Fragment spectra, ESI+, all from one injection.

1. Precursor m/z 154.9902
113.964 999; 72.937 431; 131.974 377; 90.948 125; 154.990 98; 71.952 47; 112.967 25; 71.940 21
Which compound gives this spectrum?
Reads as inorganic or metal-containing ion. RT 5.3 min.

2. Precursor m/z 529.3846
140.143 999 = C9H18N+; 58.065 822 = C3H8N+; 342.263 452 = C19H36NO4+; 482.383 423; 123.117 407 = C9H15+; 83.086 310 = C6H11+; 529.386 228 = precursor; 83.049 52 = C5H7O+; 84.081 46 = C5H10N+; 81.070 42 = C6H9+; 483.386 41; 363.303 23; 55.055 22; 343.269 21
Which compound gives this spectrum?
Likely formula C28H52N2O7 ([M+H]+, ion C28H53N2O7+). RT 5.3 min.

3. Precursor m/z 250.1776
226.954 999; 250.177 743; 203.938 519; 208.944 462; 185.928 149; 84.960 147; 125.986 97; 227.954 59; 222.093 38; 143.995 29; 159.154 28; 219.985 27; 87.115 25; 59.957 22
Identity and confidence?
Reads as inorganic or metal-containing ion. RT 5.3 min.

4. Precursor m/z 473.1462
473.146 999 = precursor; 409.175 361 = C22H22N6NaO+; 417.084 235 = C19H15ClN6NaO2+; 97.862 47; 235.143 42; 249.297 38; 62.041 36
What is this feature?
Best ion formula, uncertain: C23H23ClN6NaO2+. RT 5.3 min.
Possible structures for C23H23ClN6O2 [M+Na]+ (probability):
  Suvorexant, Cc1ccc(-n2nccn2)c(C(=O)N2CCN(c3nc4cc(Cl)ccc4o3)CCC2C)c1 (10%)
  something else (90%)

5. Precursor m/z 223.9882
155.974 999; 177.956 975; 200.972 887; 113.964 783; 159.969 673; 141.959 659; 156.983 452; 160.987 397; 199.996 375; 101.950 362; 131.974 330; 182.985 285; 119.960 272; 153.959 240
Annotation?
Reads as inorganic or metal-containing ion. RT 5.3 min.

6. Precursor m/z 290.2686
290.269 999 = precursor; 250.177 302; 242.247 299 = C15H32NO+; 122.081 115 = C4H12NO3+; 273.183 103; 74.060 43 = C3H8NO+; 95.085 36 = C7H11+; 135.080 34; 81.070 31 = C6H9+; 118.086 30 = C5H12NO2+; 245.188 29; 131.086 29; 145.101 28; 217.159 28
What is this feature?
Likely formula C16H35NO3 ([M+H]+, ion C16H36NO3+). A better scan would help confirm this. RT 5.4 min.

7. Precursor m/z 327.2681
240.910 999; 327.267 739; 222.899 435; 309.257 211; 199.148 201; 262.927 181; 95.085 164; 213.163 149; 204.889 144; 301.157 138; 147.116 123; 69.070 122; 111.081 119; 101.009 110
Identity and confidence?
Precursor loses H2O to 309.257. By mass alone: 147.116 C11H15+, 95.085 C7H11+, 69.070 C5H9+. RT 5.4 min.

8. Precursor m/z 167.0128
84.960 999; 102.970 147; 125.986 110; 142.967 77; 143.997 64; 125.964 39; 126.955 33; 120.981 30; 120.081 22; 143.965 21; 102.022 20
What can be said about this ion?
Reads as inorganic or metal-containing ion. RT 5.4 min.

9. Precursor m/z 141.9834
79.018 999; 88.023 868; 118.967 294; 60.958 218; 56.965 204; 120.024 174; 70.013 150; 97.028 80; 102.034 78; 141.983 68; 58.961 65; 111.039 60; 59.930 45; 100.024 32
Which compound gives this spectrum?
By mass alone: 79.018 C5H3O+. RT 5.4 min.

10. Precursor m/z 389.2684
353.247 999 = C24H33O2+; 371.258 519 = C24H35O3+; 197.132 373 = C15H17+; 335.237 173 = C24H31O+; 245.153 75 = C16H21O2+; 211.148 73 = C16H19+; 159.117 69 = C12H15+; 317.226 68 = C24H29+; 259.169 67 = C17H23O2+; 225.164 66 = C17H21+; 354.251 63; 311.200 61 = C21H27O2+; 299.201 61 = C20H27O2+; 145.101 50 = C11H13+
What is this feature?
Ion formula C24H37O4+; adduct and structure open. Likely class: Steroids and steroid derivatives. A better scan would help confirm this. RT 5.4 min.

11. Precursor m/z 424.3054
353.247 999 = C24H33O2+; 371.258 526 = C24H35O3+; 354.251 114; 335.237 101 = C24H31O+; 245.154 77; 271.169 60; 372.261 60; 317.227 32; 259.169 29; 253.159 22; 211.148 22; 243.137 21; 253.195 21; 311.200 20
Best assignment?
[M+NH4]+ of C24H38O5; probably 3-Dehydrocholic acid, CC(CCC(=O)O)C1CCC2C3C(O)CC4CC(=O)CCC4(C)C3CC(O)C12C or a near isomer. Likely class: Steroids and steroid derivatives. RT 5.4 min.
Possible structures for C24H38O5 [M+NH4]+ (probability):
  3-Dehydrocholic acid, CC(CCC(=O)O)C1CCC2C3C(O)CC4CC(=O)CCC4(C)C3CC(O)C12C (38%)
  something else (62%)

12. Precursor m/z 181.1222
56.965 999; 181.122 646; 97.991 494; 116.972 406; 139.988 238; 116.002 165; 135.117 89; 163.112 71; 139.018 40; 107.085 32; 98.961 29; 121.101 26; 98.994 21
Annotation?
Ion formula C11H17O2+; adduct and structure open. Much of the strong signal is not assigned to this ion. RT 5.4 min.

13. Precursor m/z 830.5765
353.247 999 = C24H33O2+; 371.258 989 = C24H35O3+; 389.267 106; 354.251 93; 335.238 40 = C24H31O+; 372.260 33; 595.534 30; 141.123 27; 347.273 27; 139.878 25; 134.985 23; 82.932 23
What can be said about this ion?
Tentatively 3-alpha-7-beta-12-keto, CC(CCC(=O)O)C1CCC2C3C(O)CC4CC(O)CCC4(C)C3CC(=O)C12C (C24H38O5, [2M+NH4]+). Likely class: Steroids and steroid derivatives. This ion alone may not settle the call. RT 5.4 min.

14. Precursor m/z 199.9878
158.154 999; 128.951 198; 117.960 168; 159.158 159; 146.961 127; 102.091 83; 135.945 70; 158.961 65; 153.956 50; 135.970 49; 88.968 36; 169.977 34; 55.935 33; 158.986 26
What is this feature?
Reads as inorganic or metal-containing ion. RT 5.5 min.

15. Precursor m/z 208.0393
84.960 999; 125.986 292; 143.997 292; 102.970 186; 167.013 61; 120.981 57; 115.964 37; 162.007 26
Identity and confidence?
Reads as calcium adduct ion (CaC7H10N3O2+). RT 5.5 min.

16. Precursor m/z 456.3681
385.310 999 = C26H41O2+; 129.091 206 = C7H13O2+; 253.195 197; 367.300 121 = C26H39O+; 349.290 104; 386.315 68; 242.290 64; 122.958 62; 357.787 62; 239.179 62 = C18H23+; 442.390 55; 241.193 54; 215.131 54; 93.070 53 = C7H9+
What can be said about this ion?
[M+NH4]+ of C26H46O5; probably CC(CCC(O)CCO)C1CCC2C3C(O)CC4CC(O)CCC4(C)C3CC(O)C12C or a near isomer. Likely class: Steroids and steroid derivatives. RT 5.5 min.
Possible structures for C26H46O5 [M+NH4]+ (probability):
  CC(O)C(O)CCC(C)C1CCC2C3C(O)CC4CC(O)CCC4(C)C3CC(O)C12C (25%)
  CC(CCC(O)CCO)C1CCC2C3C(O)CC4CC(O)CCC4(C)C3CC(O)C12C (22%)
  CC(CC(O)CCCO)C1CCC2C3C(O)CC4CC(O)CCC4(C)C3CC(O)C12C (3%)
  something else (50%)

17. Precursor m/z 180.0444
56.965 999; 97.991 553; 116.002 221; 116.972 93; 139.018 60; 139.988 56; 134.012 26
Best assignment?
Reads as calcium adduct ion (CaC6H10N3O+). RT 5.5 min.

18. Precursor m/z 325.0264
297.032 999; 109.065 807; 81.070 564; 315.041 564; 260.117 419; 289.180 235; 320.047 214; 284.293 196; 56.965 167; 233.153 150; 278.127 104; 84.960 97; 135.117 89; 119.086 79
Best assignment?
Precursor loses CO to 297.032. By mass alone: 119.086 C9H11+, 109.065 C7H9O+, 81.070 C6H9+. RT 5.5 min.

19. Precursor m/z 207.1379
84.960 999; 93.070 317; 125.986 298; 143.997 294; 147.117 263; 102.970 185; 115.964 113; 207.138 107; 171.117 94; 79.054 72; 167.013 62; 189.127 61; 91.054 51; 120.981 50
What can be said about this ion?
Ion formula C13H19O2+; adduct and structure open. Much of the strong signal is not assigned to this ion. RT 5.5 min.

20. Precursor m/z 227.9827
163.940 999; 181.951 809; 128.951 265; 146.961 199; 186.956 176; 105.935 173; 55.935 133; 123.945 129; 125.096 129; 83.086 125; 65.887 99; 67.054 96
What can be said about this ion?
Reads as inorganic or metal-containing ion. RT 5.6 min.

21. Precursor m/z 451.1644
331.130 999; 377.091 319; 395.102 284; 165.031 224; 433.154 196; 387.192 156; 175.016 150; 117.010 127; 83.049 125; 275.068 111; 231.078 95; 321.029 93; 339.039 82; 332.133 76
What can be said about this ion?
Formula candidates: C24H29NaO5P+, score 0.13. Precursor loses H2O to 433.154, C4H8 to 395.102. By mass alone: 83.049 C5H7O+. RT 5.6 min.

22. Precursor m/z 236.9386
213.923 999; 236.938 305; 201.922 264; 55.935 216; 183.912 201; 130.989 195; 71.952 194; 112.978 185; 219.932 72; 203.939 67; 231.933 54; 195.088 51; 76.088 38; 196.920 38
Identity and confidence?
Reads as inorganic or metal-containing ion. RT 5.6 min.

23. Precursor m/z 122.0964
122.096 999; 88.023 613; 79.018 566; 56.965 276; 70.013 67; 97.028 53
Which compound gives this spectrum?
Best ion formula, uncertain: C8H12N+. The call may need more than this one scan. Much of the strong signal is not assigned to this ion. RT 5.6 min.

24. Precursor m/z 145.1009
145.101 999 = precursor; 121.966 162; 105.070 101 = C8H9+; 117.070 87 = C9H9+; 130.078 65 = C10H10+•; 103.054 50 = C8H7+; 129.070 45 = C10H9+; 143.086 27; 62.929 25; 91.054 24 = C7H7+; 122.019 18; 103.955 12; 104.057 10; 128.062 6
Annotation?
Ion formula C11H13+; adduct and structure open. RT 5.7 min.

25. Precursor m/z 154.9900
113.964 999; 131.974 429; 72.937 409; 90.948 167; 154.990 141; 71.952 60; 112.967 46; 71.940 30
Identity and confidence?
Reads as inorganic or metal-containing ion. RT 5.7 min.

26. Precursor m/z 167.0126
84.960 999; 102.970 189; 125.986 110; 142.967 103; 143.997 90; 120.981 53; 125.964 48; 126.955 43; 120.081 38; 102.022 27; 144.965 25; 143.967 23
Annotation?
Reads as inorganic or metal-containing ion. RT 5.7 min.

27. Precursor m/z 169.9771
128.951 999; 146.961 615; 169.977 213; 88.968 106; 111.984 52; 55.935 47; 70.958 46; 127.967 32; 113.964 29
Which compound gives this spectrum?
Reads as inorganic or metal-containing ion. RT 5.7 min.

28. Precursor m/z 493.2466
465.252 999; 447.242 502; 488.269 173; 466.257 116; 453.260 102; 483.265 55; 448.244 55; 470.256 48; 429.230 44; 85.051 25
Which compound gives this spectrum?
Precursor loses CO to 465.252, CH2O2 to 447.242. RT 5.7 min.

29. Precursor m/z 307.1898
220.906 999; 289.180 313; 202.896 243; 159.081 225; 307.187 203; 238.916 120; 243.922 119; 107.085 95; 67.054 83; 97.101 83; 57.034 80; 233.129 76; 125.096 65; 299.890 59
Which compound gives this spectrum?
Best ion formula, uncertain: C18H27O4+. Much of the strong signal is not assigned to this ion. RT 5.8 min.

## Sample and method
Species named by the depositors: Mammalia
MS platform: Q Exactive
Method: LC-MS/MS, Q Exactive, DDA
Extract: 50% methanol
Material: in vitro digested food
Project: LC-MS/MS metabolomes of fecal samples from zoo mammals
